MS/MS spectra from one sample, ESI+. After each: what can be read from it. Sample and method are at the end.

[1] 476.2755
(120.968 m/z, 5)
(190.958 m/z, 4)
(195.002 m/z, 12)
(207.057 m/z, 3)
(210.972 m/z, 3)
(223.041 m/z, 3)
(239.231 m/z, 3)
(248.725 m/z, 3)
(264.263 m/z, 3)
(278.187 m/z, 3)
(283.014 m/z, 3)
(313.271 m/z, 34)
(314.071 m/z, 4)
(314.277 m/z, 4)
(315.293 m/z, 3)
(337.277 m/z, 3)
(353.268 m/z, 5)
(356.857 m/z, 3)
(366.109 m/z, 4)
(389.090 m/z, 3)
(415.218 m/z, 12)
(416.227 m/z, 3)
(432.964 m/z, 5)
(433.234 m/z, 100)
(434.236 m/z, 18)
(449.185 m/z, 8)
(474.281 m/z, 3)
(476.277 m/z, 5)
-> A weak lead: LPE 16:0, C21H44NO7P, [M+Na]+. A better scan would help confirm this. RT 6.5 min.

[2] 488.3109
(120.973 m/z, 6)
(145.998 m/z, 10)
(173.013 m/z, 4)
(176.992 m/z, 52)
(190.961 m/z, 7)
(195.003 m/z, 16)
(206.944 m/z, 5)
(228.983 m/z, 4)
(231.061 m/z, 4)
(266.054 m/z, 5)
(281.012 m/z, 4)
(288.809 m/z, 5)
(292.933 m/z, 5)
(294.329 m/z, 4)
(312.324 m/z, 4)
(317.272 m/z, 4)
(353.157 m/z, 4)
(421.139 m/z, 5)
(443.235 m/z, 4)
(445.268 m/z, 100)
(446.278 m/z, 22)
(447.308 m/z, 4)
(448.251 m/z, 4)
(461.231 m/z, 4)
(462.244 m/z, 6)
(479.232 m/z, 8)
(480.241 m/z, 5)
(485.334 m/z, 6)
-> A weak lead: LPE O-18:1, C23H48NO6P, [M+Na]+. RT 7.3 min.

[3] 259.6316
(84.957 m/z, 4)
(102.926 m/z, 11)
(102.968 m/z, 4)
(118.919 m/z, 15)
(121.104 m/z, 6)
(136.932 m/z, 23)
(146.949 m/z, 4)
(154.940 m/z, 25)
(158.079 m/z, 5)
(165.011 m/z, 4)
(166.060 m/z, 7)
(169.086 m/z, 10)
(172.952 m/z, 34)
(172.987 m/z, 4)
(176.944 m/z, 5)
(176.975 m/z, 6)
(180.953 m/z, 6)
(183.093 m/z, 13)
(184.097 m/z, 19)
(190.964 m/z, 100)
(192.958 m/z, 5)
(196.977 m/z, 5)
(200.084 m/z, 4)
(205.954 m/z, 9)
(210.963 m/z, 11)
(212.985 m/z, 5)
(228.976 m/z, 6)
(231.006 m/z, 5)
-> Reads as inorganic or metal-containing ion. RT 6.6 min.

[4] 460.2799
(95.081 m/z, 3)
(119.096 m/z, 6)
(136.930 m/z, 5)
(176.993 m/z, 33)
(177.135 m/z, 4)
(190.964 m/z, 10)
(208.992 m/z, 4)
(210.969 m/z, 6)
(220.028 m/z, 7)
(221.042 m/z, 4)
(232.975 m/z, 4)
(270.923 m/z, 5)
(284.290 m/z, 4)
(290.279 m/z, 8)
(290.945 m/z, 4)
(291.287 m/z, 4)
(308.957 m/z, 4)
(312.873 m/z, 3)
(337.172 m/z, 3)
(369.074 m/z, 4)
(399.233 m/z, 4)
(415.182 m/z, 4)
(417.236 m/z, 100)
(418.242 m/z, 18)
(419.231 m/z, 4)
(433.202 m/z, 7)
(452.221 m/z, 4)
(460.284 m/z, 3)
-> A weak lead: LPE O-16:1, C21H44NO6P, [M+Na]+. RT 6.7 min.

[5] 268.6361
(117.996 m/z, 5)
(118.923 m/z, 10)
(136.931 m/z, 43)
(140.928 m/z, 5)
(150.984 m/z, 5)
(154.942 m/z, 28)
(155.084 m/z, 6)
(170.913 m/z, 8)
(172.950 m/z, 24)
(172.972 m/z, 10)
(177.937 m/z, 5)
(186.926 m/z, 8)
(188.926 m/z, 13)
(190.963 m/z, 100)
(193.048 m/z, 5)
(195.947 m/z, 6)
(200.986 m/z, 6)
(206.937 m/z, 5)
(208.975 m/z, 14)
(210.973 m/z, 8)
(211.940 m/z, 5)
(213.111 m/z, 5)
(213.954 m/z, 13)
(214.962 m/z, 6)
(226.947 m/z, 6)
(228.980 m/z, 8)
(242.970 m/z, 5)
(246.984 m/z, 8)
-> Reads as inorganic or metal-containing ion. RT 6.7 min.

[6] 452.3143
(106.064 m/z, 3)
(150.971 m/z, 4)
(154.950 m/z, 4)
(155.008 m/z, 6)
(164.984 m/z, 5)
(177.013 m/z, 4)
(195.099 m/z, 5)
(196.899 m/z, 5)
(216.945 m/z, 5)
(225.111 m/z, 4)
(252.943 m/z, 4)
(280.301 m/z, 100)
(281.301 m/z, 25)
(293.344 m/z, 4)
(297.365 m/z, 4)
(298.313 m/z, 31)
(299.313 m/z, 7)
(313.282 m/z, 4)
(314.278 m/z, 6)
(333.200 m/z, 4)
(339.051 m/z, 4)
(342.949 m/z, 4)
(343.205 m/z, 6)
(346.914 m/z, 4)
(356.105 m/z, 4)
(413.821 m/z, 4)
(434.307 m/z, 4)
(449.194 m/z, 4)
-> Ion formula probably C22H47NO6P+. A better scan would help confirm this. RT 6.9 min.

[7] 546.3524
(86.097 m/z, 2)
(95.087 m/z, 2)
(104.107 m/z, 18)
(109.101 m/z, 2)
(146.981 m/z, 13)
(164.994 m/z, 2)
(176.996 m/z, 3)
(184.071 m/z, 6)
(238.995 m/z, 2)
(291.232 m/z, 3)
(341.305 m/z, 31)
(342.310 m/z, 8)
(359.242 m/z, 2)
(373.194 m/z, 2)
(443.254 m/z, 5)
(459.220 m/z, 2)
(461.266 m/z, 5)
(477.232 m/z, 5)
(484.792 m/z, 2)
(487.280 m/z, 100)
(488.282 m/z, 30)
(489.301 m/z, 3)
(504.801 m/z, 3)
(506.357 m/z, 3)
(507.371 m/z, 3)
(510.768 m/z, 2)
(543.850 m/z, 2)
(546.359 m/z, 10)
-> Losses from the precursor: C3H9N to 487.280. A weak lead: LPC 18:0, C26H54NO7P, [M+Na]+. RT 7.2 min.

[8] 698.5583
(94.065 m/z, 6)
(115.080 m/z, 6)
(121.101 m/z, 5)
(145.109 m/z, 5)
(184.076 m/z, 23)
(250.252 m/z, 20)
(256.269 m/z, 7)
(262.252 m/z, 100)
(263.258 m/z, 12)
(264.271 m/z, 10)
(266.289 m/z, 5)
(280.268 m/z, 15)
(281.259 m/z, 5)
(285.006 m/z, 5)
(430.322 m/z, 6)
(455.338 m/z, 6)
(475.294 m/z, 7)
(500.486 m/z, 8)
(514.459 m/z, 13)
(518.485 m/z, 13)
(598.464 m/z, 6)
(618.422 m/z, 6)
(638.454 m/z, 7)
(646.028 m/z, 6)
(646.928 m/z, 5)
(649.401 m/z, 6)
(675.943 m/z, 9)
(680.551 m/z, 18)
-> Ion C40H76NO8+, likely [M+H]+ of C40H75NO8; structure open. Class: Sphingolipids. RT 9.5 min.

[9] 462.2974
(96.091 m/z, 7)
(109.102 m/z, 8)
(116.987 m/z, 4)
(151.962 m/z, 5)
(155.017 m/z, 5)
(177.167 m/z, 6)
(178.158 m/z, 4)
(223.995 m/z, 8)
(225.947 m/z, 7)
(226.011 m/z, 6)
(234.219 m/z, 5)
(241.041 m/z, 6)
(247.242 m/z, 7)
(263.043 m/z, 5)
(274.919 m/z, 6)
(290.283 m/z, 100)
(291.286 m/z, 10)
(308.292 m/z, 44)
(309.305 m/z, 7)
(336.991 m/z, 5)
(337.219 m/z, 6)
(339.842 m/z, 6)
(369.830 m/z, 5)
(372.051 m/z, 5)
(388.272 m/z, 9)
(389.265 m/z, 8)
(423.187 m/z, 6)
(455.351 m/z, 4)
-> A weak lead: LPE 18:1, C23H46NO7P, [M+H-H2O]+. RT 6.4 min.

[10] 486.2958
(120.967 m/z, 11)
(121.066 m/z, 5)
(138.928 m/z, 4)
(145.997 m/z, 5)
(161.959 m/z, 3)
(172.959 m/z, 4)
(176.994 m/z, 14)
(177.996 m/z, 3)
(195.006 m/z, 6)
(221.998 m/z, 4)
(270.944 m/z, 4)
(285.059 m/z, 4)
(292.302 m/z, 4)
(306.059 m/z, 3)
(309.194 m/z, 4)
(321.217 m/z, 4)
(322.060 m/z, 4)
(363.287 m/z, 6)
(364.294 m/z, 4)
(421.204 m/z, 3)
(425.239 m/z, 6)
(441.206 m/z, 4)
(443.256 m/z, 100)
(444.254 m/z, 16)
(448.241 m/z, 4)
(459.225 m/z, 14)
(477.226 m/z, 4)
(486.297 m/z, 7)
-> The ion is C23H46NNaO6P+. A better scan would help confirm this. RT 6.8 min.

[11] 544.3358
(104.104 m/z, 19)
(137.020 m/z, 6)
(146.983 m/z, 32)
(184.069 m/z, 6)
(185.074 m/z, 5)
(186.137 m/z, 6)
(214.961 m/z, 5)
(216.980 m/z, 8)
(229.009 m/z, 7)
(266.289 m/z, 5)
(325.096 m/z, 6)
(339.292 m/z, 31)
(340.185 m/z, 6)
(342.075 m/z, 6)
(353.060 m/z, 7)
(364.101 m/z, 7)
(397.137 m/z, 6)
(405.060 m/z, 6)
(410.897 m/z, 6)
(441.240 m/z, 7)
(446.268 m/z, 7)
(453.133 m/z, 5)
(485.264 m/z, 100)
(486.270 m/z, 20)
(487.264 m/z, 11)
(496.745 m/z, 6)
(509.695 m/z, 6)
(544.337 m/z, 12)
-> Losses from the precursor: C3H9N to 485.264. Ion formula probably C26H52NNaO7P+. Class: Glycerophospholipids. RT 6.7 min.

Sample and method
Species: Homo sapiens
Instrument: maXis
This injection: clinical group: healthy; extract: methanol-water (4:1); material: breast milk; method: positive ESI, C18 RP-UPLC, maXis Impact, 5 uL injection
Accession: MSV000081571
